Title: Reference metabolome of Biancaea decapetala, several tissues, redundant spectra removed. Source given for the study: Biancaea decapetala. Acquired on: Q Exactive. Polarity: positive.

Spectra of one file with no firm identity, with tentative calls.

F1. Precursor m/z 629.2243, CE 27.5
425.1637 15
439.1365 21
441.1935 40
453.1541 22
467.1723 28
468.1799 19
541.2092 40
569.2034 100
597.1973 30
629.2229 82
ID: Tentative composition C33H33N4O9+.
Peak formulas, by exact mass: 425.1637 C27H23NO4+•; 441.1935 C26H25N4O3+; 467.1723 C27H23N4O4+; 541.2092 C30H29N4O6+ (C3H4O3 lost); 569.2034 C31H29N4O7+ (C2H4O2 lost); 597.1973 C32H29N4O8+ (CH4O lost); 629.2229 precursor

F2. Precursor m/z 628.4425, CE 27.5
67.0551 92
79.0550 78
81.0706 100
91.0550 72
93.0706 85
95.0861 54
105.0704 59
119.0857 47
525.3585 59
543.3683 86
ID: Fragments with one fitting formula: 119.0857 C9H11+, 105.0704 C8H9+, 95.0861 C7H11+. No formula scored well. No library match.

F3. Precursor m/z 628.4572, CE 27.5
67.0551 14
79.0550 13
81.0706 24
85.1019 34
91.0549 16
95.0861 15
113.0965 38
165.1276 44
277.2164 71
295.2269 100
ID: Tentative composition C38H62NO6+.
Peak formulas, by exact mass: 67.0551 C5H7+; 79.0550 C6H7+; 81.0706 C6H9+; 85.1019 C6H13+; 91.0549 C7H7+; 95.0861 C7H11+; 113.0965 C7H13O+; 165.1276 C11H17O+; 277.2164 C18H29O2+; 295.2269 C18H31O3+

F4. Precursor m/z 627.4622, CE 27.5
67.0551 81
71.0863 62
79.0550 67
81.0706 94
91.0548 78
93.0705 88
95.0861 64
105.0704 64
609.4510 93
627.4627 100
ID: Tentative composition C39H63O6+.
Peak formulas, by exact mass: 67.0551 C5H7+; 71.0863 C5H11+; 79.0550 C6H7+; 81.0706 C6H9+; 91.0548 C7H7+; 93.0705 C7H9+; 95.0861 C7H11+; 105.0704 C8H9+; 609.4510 C39H61O5+ (H2O lost); 627.4627 precursor

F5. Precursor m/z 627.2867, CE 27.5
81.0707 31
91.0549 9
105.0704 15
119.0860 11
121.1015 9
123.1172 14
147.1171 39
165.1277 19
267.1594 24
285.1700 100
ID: Ion C27H47O16+, likely [M+H]+ of C27H46O16; structure open.
Peak formulas, by exact mass: 81.0707 C6H9+; 91.0549 C7H7+; 105.0704 C8H9+; 119.0860 C9H11+; 121.1015 C9H13+; 123.1172 C9H15+; 147.1171 C11H15+; 165.1277 C11H17O+; 267.1594 C15H23O4+; 285.1700 C15H25O5+

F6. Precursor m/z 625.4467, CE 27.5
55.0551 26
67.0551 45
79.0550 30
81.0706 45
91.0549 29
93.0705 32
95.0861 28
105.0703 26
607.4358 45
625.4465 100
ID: Tentative composition C39H61O6+.
Peak formulas, by exact mass: 55.0551 C4H7+; 67.0551 C5H7+; 79.0550 C6H7+; 81.0706 C6H9+; 91.0549 C7H7+; 93.0705 C7H9+; 95.0861 C7H11+; 105.0703 C8H9+; 607.4358 C39H59O5+ (H2O lost); 625.4465 precursor

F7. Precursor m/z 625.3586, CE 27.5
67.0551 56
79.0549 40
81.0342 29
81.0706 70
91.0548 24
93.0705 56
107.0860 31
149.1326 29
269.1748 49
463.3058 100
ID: Tentative composition C34H49N4O7+. This spectrum alone may not be enough to confirm it.
Peak formulas, by exact mass: 67.0551 C5H7+; 79.0549 C6H7+; 81.0342 C5H5O+; 81.0706 C6H9+; 91.0548 C7H7+; 93.0705 C7H9+; 107.0860 C8H11+; 149.1326 C11H17+; 269.1748 C15H25O4+; 463.3058 C27H43O6+

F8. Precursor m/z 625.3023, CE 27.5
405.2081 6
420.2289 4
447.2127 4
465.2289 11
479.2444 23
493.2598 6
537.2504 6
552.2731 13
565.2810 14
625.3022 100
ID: Neutral losses: C2H4O2 to 565.2810, C5H8O4 to 493.2598, C6H10O4 to 479.2444. Candidate ion formulas, none certain: C36H41N4O6+ 0.09. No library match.

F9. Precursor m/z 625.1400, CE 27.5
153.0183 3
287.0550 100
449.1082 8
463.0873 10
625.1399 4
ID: Ion C27H29O17+, likely [M+H]+ of C27H28O17; structure open. Likely class: Flavonoids.
Ranked candidates for C27H28O17 [M+H]+: 0.13 Luteolin 4'-glucoside 7-galacturonide, O=C(O)C1OC(Oc2cc(O)c3c(=O)cc(-c4ccc(OC5OC(CO)C(O)C(O)C5O)c(O)c4)oc3c2)C(O)C(O)C1O; 0.04 O=C(O)C1OC(OC2C(Oc3cc(O)c4c(=O)cc(-c5ccc(O)c(O)c5)oc4c3)OC(CO)C(O)C2O)C(O)C(O)C1O; 0.83 none of these
Peak formulas, by exact mass: 287.0550 C15H11O6+; 449.1082 C21H21O11+; 463.0873 C21H19O12+; 625.1399 precursor

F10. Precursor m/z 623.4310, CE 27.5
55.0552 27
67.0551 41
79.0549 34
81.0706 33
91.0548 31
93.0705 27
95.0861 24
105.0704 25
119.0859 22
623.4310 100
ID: Fragments with one fitting formula: 119.0859 C9H11+, 105.0704 C8H9+, 95.0861 C7H11+, 93.0705 C7H9+, 91.0548 C7H7+. Often a marker: 91.0548 (benzyl or tropylium); isomers are possible. No formula scored well. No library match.

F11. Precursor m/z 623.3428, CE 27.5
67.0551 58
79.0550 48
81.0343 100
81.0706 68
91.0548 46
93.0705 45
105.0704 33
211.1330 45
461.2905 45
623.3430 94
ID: Tentative composition C33H51O11+.
Peak formulas, by exact mass: 67.0551 C5H7+; 79.0550 C6H7+; 81.0343 C5H5O+; 81.0706 C6H9+; 91.0548 C7H7+; 93.0705 C7H9+; 105.0704 C8H9+; 211.1330 C12H19O3+; 461.2905 C27H41O6+; 623.3430 precursor

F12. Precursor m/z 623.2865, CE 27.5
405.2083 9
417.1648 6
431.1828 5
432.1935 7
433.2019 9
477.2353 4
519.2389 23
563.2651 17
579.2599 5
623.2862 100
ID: Tentative composition C36H39N4O6+.
Peak formulas, by exact mass: 405.2083 C27H25N4+; 417.1648 C33H21+; 432.1935 C25H26N3O4+; 519.2389 C32H31N4O3+; 563.2651 C34H35N4O4+ (C2H4O2 lost); 579.2599 C34H35N4O5+ (C2H4O lost); 623.2862 precursor

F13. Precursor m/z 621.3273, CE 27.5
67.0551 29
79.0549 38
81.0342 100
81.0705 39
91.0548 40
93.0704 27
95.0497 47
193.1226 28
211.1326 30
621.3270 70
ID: Tentative composition C33H49O11+.
Peak formulas, by exact mass: 67.0551 C5H7+; 79.0549 C6H7+; 81.0342 C5H5O+; 81.0705 C6H9+; 91.0548 C7H7+; 93.0704 C7H9+; 95.0497 C6H7O+; 193.1226 C12H17O2+; 211.1326 C12H19O3+; 621.3270 precursor

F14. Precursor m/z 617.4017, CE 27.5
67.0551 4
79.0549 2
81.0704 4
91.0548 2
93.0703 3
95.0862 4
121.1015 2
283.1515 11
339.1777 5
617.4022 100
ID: Ion C34H58NaO8+, likely [M+Na]+ of C34H58O8; structure open.
Peak formulas, by exact mass: 67.0551 C5H7+; 79.0549 C6H7+; 81.0704 C6H9+; 91.0548 C7H7+; 93.0703 C7H9+; 95.0862 C7H11+; 121.1015 C9H13+; 283.1515 C13H24NaO5+; 339.1777 C16H28NaO6+; 617.4022 precursor

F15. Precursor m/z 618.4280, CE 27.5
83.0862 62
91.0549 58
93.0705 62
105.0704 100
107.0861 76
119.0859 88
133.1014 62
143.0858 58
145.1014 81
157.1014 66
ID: Fragments with one fitting formula: 157.1014 C12H13+, 145.1014 C11H13+, 143.0858 C11H11+, 133.1014 C10H13+, 119.0859 C9H11+, 107.0861 C8H11+, 105.0704 C8H9+, 93.0705 C7H9+, 91.0549 C7H7+. Often a marker: 91.0549 (benzyl or tropylium); isomers are possible. No formula scored well. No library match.

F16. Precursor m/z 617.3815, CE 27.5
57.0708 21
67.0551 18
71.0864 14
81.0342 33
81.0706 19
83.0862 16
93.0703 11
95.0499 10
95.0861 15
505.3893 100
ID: Fragments with one fitting formula: 95.0861 C7H11+, 93.0703 C7H9+. No formula scored well. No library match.

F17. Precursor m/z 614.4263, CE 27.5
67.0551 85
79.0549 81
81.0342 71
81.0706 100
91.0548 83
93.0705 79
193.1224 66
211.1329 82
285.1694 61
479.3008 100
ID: Ion C33H60NO9+, likely [M+NH4]+ of C33H56O9; structure open.
Peak formulas, by exact mass: 67.0551 C5H7+; 79.0549 C6H7+; 81.0342 C5H5O+; 81.0706 C6H9+; 91.0548 C7H7+; 93.0705 C7H9+; 193.1224 C12H17O2+; 211.1329 C12H19O3+; 285.1694 C15H25O5+

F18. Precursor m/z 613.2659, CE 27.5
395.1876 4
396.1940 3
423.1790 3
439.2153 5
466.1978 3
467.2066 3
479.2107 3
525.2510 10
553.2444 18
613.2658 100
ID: Neutral losses: C2H4O2 to 553.2444. Candidate ion formulas, none certain: C34H37N4O7+ 0.28. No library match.

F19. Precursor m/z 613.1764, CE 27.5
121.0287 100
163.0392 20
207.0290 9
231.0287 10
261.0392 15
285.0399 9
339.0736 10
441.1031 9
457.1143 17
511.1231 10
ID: Tentatively O=C(CC(=O)c1c(O)c(C2OC(CO)C(O)C(O)C2O)c(O)c(C2OC(CO)C(O)C(O)C2O)c1O)c1ccc(O)cc1 or a related isomer (C27H32O16, [M+H]+).
Ranked candidates for C27H32O16 [M+H]+: 0.38 O=C(CC(=O)c1c(O)c(C2OC(CO)C(O)C(O)C2O)c(O)c(C2OC(CO)C(O)C(O)C2O)c1O)c1ccc(O)cc1; 0.13 O=C1CC(O)(c2ccc(O)cc2)Oc2c1c(O)c(C1OC(CO)C(O)C(O)C1O)c(O)c2C1OC(CO)C(O)C(O)C1O; 0.49 none of these
Peak formulas, by exact mass: 121.0287 C7H5O2+; 163.0392 C9H7O3+; 207.0290 C10H7O5+; 231.0287 C12H7O5+; 261.0392 C13H9O6+; 285.0399 C15H9O6+; 441.1031 C19H21O12+; 511.1231 C26H23O11+

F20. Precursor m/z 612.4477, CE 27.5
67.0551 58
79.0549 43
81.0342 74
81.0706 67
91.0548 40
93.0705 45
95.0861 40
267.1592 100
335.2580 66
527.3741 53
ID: Ion C34H62NO8+, likely [M+NH4]+ of C34H58O8; structure open.
Peak formulas, by exact mass: 67.0551 C5H7+; 79.0549 C6H7+; 81.0342 C5H5O+; 81.0706 C6H9+; 91.0548 C7H7+; 93.0705 C7H9+; 95.0861 C7H11+; 267.1592 C15H23O4+; 335.2580 C21H35O3+; 527.3741 C33H51O5+ (CH11NO3 lost)

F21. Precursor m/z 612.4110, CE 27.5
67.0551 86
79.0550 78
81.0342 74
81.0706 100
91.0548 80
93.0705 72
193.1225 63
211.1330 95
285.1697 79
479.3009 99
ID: Tentative composition C33H58NO9+.
Peak formulas, by exact mass: 67.0551 C5H7+; 79.0550 C6H7+; 81.0342 C5H5O+; 81.0706 C6H9+; 91.0548 C7H7+; 93.0705 C7H9+; 193.1225 C12H17O2+; 211.1330 C12H19O3+; 285.1697 C15H25O5+; 479.3009 C27H43O7+

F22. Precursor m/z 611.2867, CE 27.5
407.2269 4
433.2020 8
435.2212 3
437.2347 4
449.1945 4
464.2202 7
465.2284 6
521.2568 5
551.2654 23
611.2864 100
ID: Ion C35H39N4O6+, likely [M+H]+ of C35H38N4O6; structure open. Likely class: Tetrapyrroles and derivatives.
Peak formulas, by exact mass: 435.2212 C30H29NO2+•; 437.2347 C28H29N4O+; 449.1945 C25H27N3O5+•; 521.2568 C32H33N4O3+ (C3H6O3 lost); 551.2654 C33H35N4O4+ (C2H4O2 lost); 611.2864 precursor

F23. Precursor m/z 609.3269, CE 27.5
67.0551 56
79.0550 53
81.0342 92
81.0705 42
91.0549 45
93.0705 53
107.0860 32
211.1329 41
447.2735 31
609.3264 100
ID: Tentative composition C32H49O11+.
Peak formulas, by exact mass: 67.0551 C5H7+; 79.0550 C6H7+; 81.0342 C5H5O+; 81.0705 C6H9+; 91.0549 C7H7+; 93.0705 C7H9+; 107.0860 C8H11+; 211.1329 C12H19O3+; 447.2735 C26H39O6+; 609.3264 precursor

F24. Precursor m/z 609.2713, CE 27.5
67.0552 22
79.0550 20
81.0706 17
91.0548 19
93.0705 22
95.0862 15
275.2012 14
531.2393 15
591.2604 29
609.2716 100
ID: Tentative composition C35H37N4O6+.
Peak formulas, by exact mass: 67.0552 C5H7+; 79.0550 C6H7+; 81.0706 C6H9+; 91.0548 C7H7+; 93.0705 C7H9+; 95.0862 C7H11+; 275.2012 C18H27O2+; 531.2393 C33H31N4O3+ (C2H6O3 lost); 591.2604 C35H35N4O5+ (H2O lost); 609.2716 precursor

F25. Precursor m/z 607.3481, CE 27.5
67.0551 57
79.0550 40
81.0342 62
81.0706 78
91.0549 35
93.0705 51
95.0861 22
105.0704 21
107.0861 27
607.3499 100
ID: Tentative composition C33H51O10+.
Peak formulas, by exact mass: 67.0551 C5H7+; 79.0550 C6H7+; 81.0342 C5H5O+; 81.0706 C6H9+; 91.0549 C7H7+; 93.0705 C7H9+; 95.0861 C7H11+; 105.0704 C8H9+; 107.0861 C8H11+; 607.3499 precursor

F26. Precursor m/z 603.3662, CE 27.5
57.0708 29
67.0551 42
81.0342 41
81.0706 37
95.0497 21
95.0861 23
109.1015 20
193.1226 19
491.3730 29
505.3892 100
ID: A weak lead: PA 28:3;O, C31H55O9P, [M+H]+.
Peak formulas, by exact mass: 57.0708 C4H9+; 67.0551 C5H7+; 81.0342 C5H5O+; 81.0706 C6H9+; 95.0497 C6H7O+; 95.0861 C7H11+; 109.1015 C8H13+; 193.1226 C12H17O2+; 491.3730 C30H51O5+; 505.3892 C31H53O5+ (H3PO4 lost)

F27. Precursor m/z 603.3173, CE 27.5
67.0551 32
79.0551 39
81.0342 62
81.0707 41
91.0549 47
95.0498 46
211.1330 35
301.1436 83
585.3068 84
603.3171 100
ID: Tentative composition C33H47O10+.
Peak formulas, by exact mass: 67.0551 C5H7+; 79.0551 C6H7+; 81.0342 C5H5O+; 81.0707 C6H9+; 91.0549 C7H7+; 95.0498 C6H7O+; 211.1330 C12H19O3+; 301.1436 C18H21O4+; 585.3068 C33H45O9+ (H2O lost); 603.3171 precursor

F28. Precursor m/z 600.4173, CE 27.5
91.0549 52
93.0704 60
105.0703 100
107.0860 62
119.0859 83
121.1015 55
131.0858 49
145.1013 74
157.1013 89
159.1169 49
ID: Fragments with one fitting formula: 159.1169 C12H15+, 157.1013 C12H13+, 145.1013 C11H13+, 131.0858 C10H11+, 121.1015 C9H13+, 119.0859 C9H11+, 107.0860 C8H11+, 105.0703 C8H9+, 93.0704 C7H9+, 91.0549 C7H7+. Often a marker: 91.0549 (benzyl or tropylium); isomers are possible. Candidate ion formulas, none certain: C36H59NO4P+ 0.12. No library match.

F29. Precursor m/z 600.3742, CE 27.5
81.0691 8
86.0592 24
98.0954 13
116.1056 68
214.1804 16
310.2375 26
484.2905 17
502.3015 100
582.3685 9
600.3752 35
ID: No formula scored well. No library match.

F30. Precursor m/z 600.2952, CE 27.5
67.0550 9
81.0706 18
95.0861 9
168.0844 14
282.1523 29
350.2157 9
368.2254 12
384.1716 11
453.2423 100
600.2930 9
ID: Fragments with one fitting formula: 95.0861 C7H11+. Candidate ion formulas, none certain: C28H46N3O9S+ 0.28. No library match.

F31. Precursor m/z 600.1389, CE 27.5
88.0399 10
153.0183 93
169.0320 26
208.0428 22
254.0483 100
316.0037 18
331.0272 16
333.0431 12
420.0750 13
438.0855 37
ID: Neutral losses: C6H10O5 to 438.0855, C6H12O6 to 420.0750. Candidate ion formulas, none certain: C25H30NO14S+ 0.86. Under C25H30NO14S+: main product ions: 438.0855 C19H20NO9S+, 420.0750 C19H18NO8S+, 333.0431 C16H13O6S+, 331.0272 C16H11O6S+, 254.0483 C11H12NO4S+, 208.0428 C10H10NO2S+, 169.0320 C8H9O2S+, 153.0183 C7H5O4+. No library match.

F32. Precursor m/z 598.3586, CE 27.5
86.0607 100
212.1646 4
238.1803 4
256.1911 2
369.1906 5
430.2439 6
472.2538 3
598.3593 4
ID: Candidate ion formulas, none certain: C31H52NO10+ 0.82. Under C31H52NO10+: assigned ions: 430.2439 C21H36NO8+, 369.1906 C19H29O7+, 238.1803 C14H24NO2+, 212.1646 C12H22NO2+. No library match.

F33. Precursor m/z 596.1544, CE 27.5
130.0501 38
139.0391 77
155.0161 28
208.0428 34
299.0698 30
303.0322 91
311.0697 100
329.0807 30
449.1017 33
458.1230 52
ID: Fragments with one fitting formula: 139.0391 C7H7O3+, 130.0501 C5H8NO3+. Candidate ion formulas, none certain: C25H30N3O12S+ 0.33. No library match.

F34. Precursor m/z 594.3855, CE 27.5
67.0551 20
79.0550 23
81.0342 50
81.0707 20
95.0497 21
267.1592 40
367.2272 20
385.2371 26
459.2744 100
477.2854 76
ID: Fragments with one fitting formula: 95.0497 C6H7O+. No formula scored well. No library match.
